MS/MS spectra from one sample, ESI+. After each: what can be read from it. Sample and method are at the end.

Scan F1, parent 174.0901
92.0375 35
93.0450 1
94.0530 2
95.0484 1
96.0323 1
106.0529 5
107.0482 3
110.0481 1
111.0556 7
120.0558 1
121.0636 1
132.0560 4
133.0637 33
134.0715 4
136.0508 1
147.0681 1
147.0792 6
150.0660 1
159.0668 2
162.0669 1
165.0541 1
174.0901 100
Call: Precursor loses HCN to 147.0792. Low-mass fragments fit 159.0668 C8H7N4+, 134.0715 C7H8N3+, 132.0560 C7H6N3+. Retention time: 674 s.

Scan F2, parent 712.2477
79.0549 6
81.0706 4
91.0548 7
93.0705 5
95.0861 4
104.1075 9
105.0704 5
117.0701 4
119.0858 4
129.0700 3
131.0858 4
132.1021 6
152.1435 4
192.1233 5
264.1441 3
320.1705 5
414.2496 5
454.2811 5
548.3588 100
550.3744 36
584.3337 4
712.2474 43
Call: Low-mass fragments fit 132.1021 C6H14NO2+, 104.1075 C5H14NO+, 93.0705 C7H9+, 91.0548 C7H7+, 79.0549 C6H7+. Retention time: 611 s.

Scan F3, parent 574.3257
81.0706 12 C6H9+
83.0862 10 C6H11+
85.1018 9 C6H13+
93.0705 2
95.0861 17 C7H11+
97.1018 6 C7H13+
99.0446 5 C5H7O2+
107.0858 2
109.0291 2
109.1016 12 C8H13+
111.1172 2
121.1016 2
123.1172 6 C9H15+
131.0706 3
137.1326 3
158.0816 2
191.0008 2
221.2266 2
239.2371 20 C16H31O+
257.2480 5 C16H33O2+
313.2739 100 C19H37O3+
331.2847 9 C19H39O4+
Call: Tentatively the lipid SQMG 16:0 (C25H48O11S, [M+NH4]+). Confidence 0.59. Retention time: 639 s.

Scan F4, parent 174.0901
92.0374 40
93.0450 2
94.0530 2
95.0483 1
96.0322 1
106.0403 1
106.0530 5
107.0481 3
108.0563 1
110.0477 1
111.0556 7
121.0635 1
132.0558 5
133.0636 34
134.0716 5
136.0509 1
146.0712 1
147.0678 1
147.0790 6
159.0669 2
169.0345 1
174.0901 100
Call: Precursor loses HCN to 147.0790. Low-mass fragments fit 134.0716 C7H8N3+, 132.0558 C7H6N3+. Retention time: 668 s.

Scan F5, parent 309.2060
83.0862 3
85.0290 89 C4H5O2+
87.0446 14 C4H7O2+
115.0393 89 C5H7O3+ (C13H22O lost)
119.0858 3
121.1014 2
133.1013 8
137.0599 4
137.0962 2
147.1169 3
161.0962 12 C11H13O+ (C7H16O3 lost)
165.0547 9 C9H9O3+ (C9H20O lost)
175.1119 35 C12H15O+ (C6H14O3 lost)
179.1067 4
188.0832 2
193.1225 17 C12H17O2+ (C6H12O2 lost)
203.1068 13
221.1173 100 C13H17O3+ (C5H12O lost)
249.1850 4 C16H25O2+ (C2H4O2 lost)
253.1435 18 C14H21O4+ (C4H8 lost)
277.1798 4
309.2064 10 C18H29O4+ precursor
Call: Ion C18H29O4+, likely [M+H]+ of C18H28O4; structure open. Confidence 0.84. Retention time: 616 s.

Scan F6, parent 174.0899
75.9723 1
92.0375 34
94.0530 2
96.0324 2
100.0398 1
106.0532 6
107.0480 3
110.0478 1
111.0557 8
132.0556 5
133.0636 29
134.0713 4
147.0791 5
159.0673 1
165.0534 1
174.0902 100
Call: Precursor loses HCN to 147.0791. Low-mass fragments fit 134.0713 C7H8N3+, 132.0556 C7H6N3+. Retention time: 663 s.

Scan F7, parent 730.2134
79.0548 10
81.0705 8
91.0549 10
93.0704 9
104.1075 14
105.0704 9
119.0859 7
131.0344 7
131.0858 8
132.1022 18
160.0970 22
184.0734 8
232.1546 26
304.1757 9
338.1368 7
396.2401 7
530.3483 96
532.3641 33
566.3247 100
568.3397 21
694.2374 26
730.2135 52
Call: Precursor loses HCl to 694.2374. Low-mass fragments fit 160.0970 C7H14NO3+, 132.1022 C6H14NO2+, 131.0858 C10H11+, 131.0344 C5H7O4+, 119.0859 C9H11+, 105.0704 C8H9+, 104.1075 C5H14NO+, 93.0704 C7H9+, 91.0549 C7H7+, 81.0705 C6H9+, 79.0548 C6H7+. Retention time: 630 s.

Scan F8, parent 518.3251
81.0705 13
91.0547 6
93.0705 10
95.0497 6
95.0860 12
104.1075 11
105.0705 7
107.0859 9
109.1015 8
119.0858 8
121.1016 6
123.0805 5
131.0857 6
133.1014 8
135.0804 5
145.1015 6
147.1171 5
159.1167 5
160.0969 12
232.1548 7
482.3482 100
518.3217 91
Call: Low-mass fragments fit 160.0969 C7H14NO3+, 147.1171 C11H15+, 131.0857 C10H11+, 121.1016 C9H13+, 119.0858 C9H11+, 109.1015 C8H13+, 107.0859 C8H11+, 105.0705 C8H9+, 104.1075 C5H14NO+, 95.0860 C7H11+, 95.0497 C6H7O+, 93.0705 C7H9+, 91.0547 C7H7+, 81.0705 C6H9+. Retention time: 624 s.

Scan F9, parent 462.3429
81.0706 5 C6H9+
93.0704 6 C7H9+
95.0497 5 C6H7O+
95.0862 7 C7H11+
104.1075 84 C5H14NO+
105.0704 5 C8H9+
107.0859 8 C8H11+
109.1015 5 C8H13+
119.0858 6 C9H11+
121.1014 5 C9H13+
132.1021 20 C6H14NO2+
133.1014 7
145.1015 6
147.1172 5 C11H15+
159.1170 6 C12H15+
178.1078 6 C7H16NO4+
287.1274 5
334.3108 7 C22H40NO+ (C2H8O6 lost)
424.3586 11
426.3737 8
427.2581 5
462.3414 100 C24H48NO7+ precursor
Call: [M+H]+ of C24H47NO7; a weak lead is LDGCC 14:0, CCCCCCCCCCCCCC(=O)OCC(O)COC(OCC[N+](C)(C)C)C(=O)[O-] or something close to it. Confidence 0.62. Retention time: 586 s.
Structure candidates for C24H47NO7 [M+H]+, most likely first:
  LDGCC 14:0, CCCCCCCCCCCCCC(=O)OCC(O)COC(OCC[N+](C)(C)C)C(=O)[O-], p=0.42
  not listed, p=0.58

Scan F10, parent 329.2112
79.0550 16 C6H7+
81.0706 19 C6H9+
91.0549 20 C7H7+
93.0704 21 C7H9+
95.0862 14 C7H11+
105.0703 22 C8H9+
107.0861 15 C8H11+
109.1016 21 C8H13+
119.0859 21 C9H11+
121.1014 17 C9H13+
131.0857 16 C10H11+ (C11H18O3 lost)
133.1015 17
135.0806 17 C9H11O+ (C12H18O2 lost)
145.1010 14
157.1013 15 C12H13+ (C9H16O3 lost)
161.0964 14 C11H13O+ (C10H16O2 lost)
251.1796 15 C19H23+ (C2H6O3 lost)
255.1745 21 C18H23O+ (C3H6O2 lost)
269.1902 27 C19H25O+ (C2H4O2 lost)
279.1740 15
297.1848 100
329.2109 79 C21H29O3+ precursor
Call: The ion is C21H29O3+. Confidence 1.00. Retention time: 641 s.

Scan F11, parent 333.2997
83.0862 2
85.1018 16 C6H13+
89.0603 100
97.1017 2
107.0707 5 C4H11O3+
133.0861 18
151.0966 29 C6H15O4+ (C13H26 lost)
301.2171 1
Call: [M+H]+ of C19H40O4; a weak lead is 2-[2-(2-tridecoxyethoxy)ethoxy]ethanol, CCCCCCCCCCCCCOCCOCCOCCO or something close to it. Likely class: Organooxygen compounds. Confidence 0.62. Retention time: 666 s.
Structure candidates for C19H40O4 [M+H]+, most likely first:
  2-[2-(2-tridecoxyethoxy)ethoxy]ethanol, CCCCCCCCCCCCCOCCOCCOCCO, p=0.62
  2-[2-[2-(11-methyldodecoxy)ethoxy]ethoxy]ethanol, CC(C)CCCCCCCCCCOCCOCCOCCO, p=0.04
  not listed, p=0.34

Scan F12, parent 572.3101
79.0548 6 C6H7+
81.0705 27 C6H9+
83.0862 17 C6H11+
91.0548 7 C7H7+
93.0704 11 C7H9+
95.0860 21 C7H11+
97.0654 7 C6H9O+
97.1017 15 C7H13+
107.0859 14 C8H11+
109.1015 15 C8H13+
111.0808 7 C7H11O+
121.1015 42 C9H13+
123.1171 19 C9H15+
135.1170 37 C10H15+
137.1327 13 C10H17+
149.1326 18 C11H17+
163.1483 9 C12H19+
219.2108 65 C16H27+
237.2213 100 C16H29O+
255.2320 21 C16H31O2+
311.2581 88
329.2690 30 C19H37O4+
Call: Probably SQMG 16:1, C25H46O11S, as [M+NH4]+. Confidence 0.79. Retention time: 597 s.

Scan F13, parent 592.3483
79.0549 25 C6H7+
81.0706 29 C6H9+
93.0703 35 C7H9+
95.0498 35 C6H7O+
95.0862 28 C7H11+
105.0707 29 C8H9+
107.0862 23 C8H11+
109.0653 35 C7H9O+
119.0860 32 C9H11+
121.1019 28 C9H13+
123.0808 25 C8H11O+
130.0503 52 C5H8NO3+
133.1017 30
134.0812 43 C5H12NO3+
135.0809 25 C9H11O+
144.0657 100 C6H10NO3+
145.1012 33
161.0967 25 C11H13O+
162.0759 43 C6H12NO4+
184.0738 29 C9H12O4+•
190.0712 85 C7H12NO5+
592.3489 45 C32H50NO9+ precursor
Call: Best ion formula, uncertain: C32H50NO9+. Confidence 0.75. Retention time: 603 s.

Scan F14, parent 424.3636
81.0706 21 C6H9+
85.1018 15 C6H13+
89.0603 100
93.0704 19 C7H9+
95.0862 24 C7H11+
105.0702 14 C8H9+
107.0861 19 C8H11+
109.1016 22 C8H13+
119.0860 20 C9H11+
121.1014 16 C9H13+
131.0856 17 C10H11+
133.0862 74
133.1012 19
145.1017 16
147.1171 15 C11H15+
177.1124 14
239.1488 90 C10H23O6+ (C12H27N lost)
265.1595 18
283.1696 14
315.1951 19
343.1917 20
375.2149 24
Call: [M+NH4]+ of C22H46O6; a weak lead is Laureth-5, CCCCCCCCCCCCOCCOCCOCCOCCOCCO or something close to it. Likely class: Organooxygen compounds. Confidence 0.70. Retention time: 638 s.
Structure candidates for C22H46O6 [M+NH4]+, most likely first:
  Laureth-5, CCCCCCCCCCCCOCCOCCOCCOCCOCCO, p=0.17
  CCCCCCCCCCC(C)OCCOCCOCCOCCOCCO, p=0.08
  CCCCCCCCCC(CC)OCCOCCOCCOCCOCCO, p=0.05
  not listed, p=0.70

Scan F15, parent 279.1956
95.0862 10 C7H11+ (C10H16O3 lost)
105.0703 8 C8H9+ (C9H18O3 lost)
119.0858 8 C9H11+ (C8H16O3 lost)
133.1014 8
145.1013 13
149.0964 9 C10H13O+ (C7H14O2 lost)
159.1170 13 C12H15+ (C5H12O3 lost)
163.1120 9 C11H15O+ (C6H12O2 lost)
173.1326 8 C13H17+ (C4H10O3 lost)
187.1119 14
191.1068 9 C12H15O2+ (C5H12O lost)
201.1275 8 C14H17O+ (C3H10O2 lost)
205.1226 16 C13H17O2+ (C4H10O lost)
219.1382 17 C14H19O2+ (C3H8O lost)
219.1740 20
229.1583 8
233.1539 19 C15H21O2+ (C2H6O lost)
247.1335 15
247.1700 16 C16H23O2+ (CH4O lost)
261.1488 19
261.1848 8
279.1962 100 C17H27O3+ precursor
Call: The ion is C17H27O3+. Confidence 1.00. Retention time: 596 s.

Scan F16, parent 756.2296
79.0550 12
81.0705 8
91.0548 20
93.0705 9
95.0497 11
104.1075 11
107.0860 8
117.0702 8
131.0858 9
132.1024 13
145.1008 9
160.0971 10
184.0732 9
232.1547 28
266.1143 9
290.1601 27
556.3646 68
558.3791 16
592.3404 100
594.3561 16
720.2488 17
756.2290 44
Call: Low-mass fragments fit 160.0971 C7H14NO3+, 132.1024 C6H14NO2+, 131.0858 C10H11+, 117.0702 C9H9+, 107.0860 C8H11+, 104.1075 C5H14NO+, 95.0497 C6H7O+, 93.0705 C7H9+, 91.0548 C7H7+, 81.0705 C6H9+, 79.0550 C6H7+. Retention time: 644 s.

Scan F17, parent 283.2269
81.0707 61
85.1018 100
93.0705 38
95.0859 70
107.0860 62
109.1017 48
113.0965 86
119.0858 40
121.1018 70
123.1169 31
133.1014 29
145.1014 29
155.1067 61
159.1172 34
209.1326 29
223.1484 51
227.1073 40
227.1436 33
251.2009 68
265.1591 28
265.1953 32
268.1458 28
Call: Precursor loses CH4O to 251.2009. Ranked ion formulas (unconfirmed): C17H31O3+ (69% of fragment height). Assuming C17H31O3+: main product ions: 251.2009 C16H27O2+, 155.1067 C9H15O2+, 123.1169 C9H15+, 121.1018 C9H13+, 119.0858 C9H11+, 113.0965 C7H13O+, 109.1017 C8H13+, 107.0860 C8H11+, 95.0859 C7H11+, 93.0705 C7H9+, 85.1018 C6H13+, 81.0707 C6H9+. Retention time: 641 s.

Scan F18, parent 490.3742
79.0548 1
81.0706 2
86.0971 4 C5H12N+
91.0546 1
93.0706 2
95.0496 1
95.0862 2
104.1075 100 C5H14NO+
105.0703 1
107.0863 2
109.0657 1
109.1015 2
119.0858 1
121.1016 1
132.1021 23 C6H14NO2+
133.1015 1
135.0807 1
145.1015 1
157.1008 1
171.1172 1
178.1076 7 C7H16NO4+
490.3742 98 C26H52NO7+ precursor
Call: [M+H]+ of C26H51NO7; probably LDGCC 16:0, CCCCCCCCCCCCCCCC(=O)OCC(O)COC(OCC[N+](C)(C)C)C(=O)[O-] or a near isomer. Confidence 0.82. Retention time: 612 s.
Structure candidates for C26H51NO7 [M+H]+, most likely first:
  LDGCC 16:0, CCCCCCCCCCCCCCCC(=O)OCC(O)COC(OCC[N+](C)(C)C)C(=O)[O-], p=0.82
  not listed, p=0.18

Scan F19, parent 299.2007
93.0705 28 C7H9+
95.0861 31 C7H11+
99.0922 55
100.0763 33
105.0704 36 C8H9+ (C12H18O2 lost)
107.0860 28 C8H11+ (C12H16O2 lost)
119.0859 46 C9H11+ (C11H16O2 lost)
131.0858 33 C10H11+ (C10H16O2 lost)
133.1013 38
143.0857 37 C11H11+ (C9H16O2 lost)
145.1013 31
147.1169 34 C11H15+ (C9H12O2 lost)
157.1013 35 C12H13+ (C8H14O2 lost)
171.1167 45 C13H15+ (C7H12O2 lost)
175.1119 27 C12H15O+ (C8H12O lost)
189.1276 55 C13H17O+ (C7H10O lost)
197.1327 27 C15H17+ (C5H10O2 lost)
207.1384 25 C13H19O2+ (C7H8 lost)
217.1225 40 C14H17O2+ (C6H10 lost)
240.2323 32
253.1414 31
299.2008 100 C20H27O2+ precursor
Call: The ion is C20H27O2+. Confidence 1.00. Retention time: 595 s.

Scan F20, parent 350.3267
85.1018 22 C6H13+
89.0603 89
107.0708 6 C4H11O3+
111.1170 1
117.0551 3
133.0861 22
151.0966 100 C6H15O4+ (C13H29N lost)
333.3002 14 C19H41O4+ (NH3 lost)
Call: [M+NH4]+ of C19H40O4; a weak lead is 2-[2-(2-tridecoxyethoxy)ethoxy]ethanol, CCCCCCCCCCCCCOCCOCCOCCO or something close to it. Likely class: Organooxygen compounds. Confidence 0.57. Retention time: 657 s.
Structure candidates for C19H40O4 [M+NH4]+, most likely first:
  2-[2-(2-tridecoxyethoxy)ethoxy]ethanol, CCCCCCCCCCCCCOCCOCCOCCO, p=0.57
  not listed, p=0.43

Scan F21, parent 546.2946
75.0447 1
81.0705 9 C6H9+
83.0862 4
85.1018 8 C6H13+
89.0425 1
95.0861 18 C7H11+
97.1017 6 C7H13+
109.0288 2
109.1016 11 C8H13+
111.1172 5 C8H15+
123.1171 7 C9H15+
125.0000 1
127.0391 2
137.1326 4
187.0190 1
191.0010 3
193.1952 2
211.2057 26 C14H27O+
229.2163 7 C14H29O2+
285.2425 100 C17H33O3+
303.2529 12
511.2582 2
Call: Tentatively the lipid SQMG 14:0 (C23H44O11S, [M+NH4]+). Confidence 0.67. Retention time: 582 s.

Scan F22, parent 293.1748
95.0861 6 C7H11+ (C10H14O4 lost)
107.0860 6 C8H11+ (C9H14O4 lost)
111.0444 11 C6H7O2+ (C11H18O2 lost)
119.0860 6 C9H11+ (C8H14O4 lost)
121.1013 6 C9H13+ (C8H12O4 lost)
133.1013 6
145.1014 6
153.0548 18 C8H9O3+ (C9H16O lost)
159.1168 6 C12H15+ (C5H10O4 lost)
163.1118 6 C11H15O+ (C6H10O3 lost)
173.1323 6 C13H17+ (C4H8O4 lost)
181.0497 37 C9H9O4+ (C8H16 lost)
191.1068 22 C12H15O2+ (C5H10O2 lost)
195.1018 8 C11H15O3+ (C6H10O lost)
201.1278 8 C14H17O+ (C3H8O3 lost)
209.1174 71 C12H17O3+ (C5H8O lost)
219.1017 13 C13H15O3+ (C4H10O lost)
233.1538 7 C15H21O2+ (C2H4O2 lost)
237.1123 100 C13H17O4+ (C4H8 lost)
261.1490 11 C16H21O3+ (CH4O lost)
275.2009 7
293.1754 10 C17H25O4+ precursor
Call: Ion C17H25O4+, likely [M+H]+ of C17H24O4; structure open. Confidence 0.80. Retention time: 604 s.

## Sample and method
Source given for the study: environmental samples
Mass spectrometer: Q Exactive
Sample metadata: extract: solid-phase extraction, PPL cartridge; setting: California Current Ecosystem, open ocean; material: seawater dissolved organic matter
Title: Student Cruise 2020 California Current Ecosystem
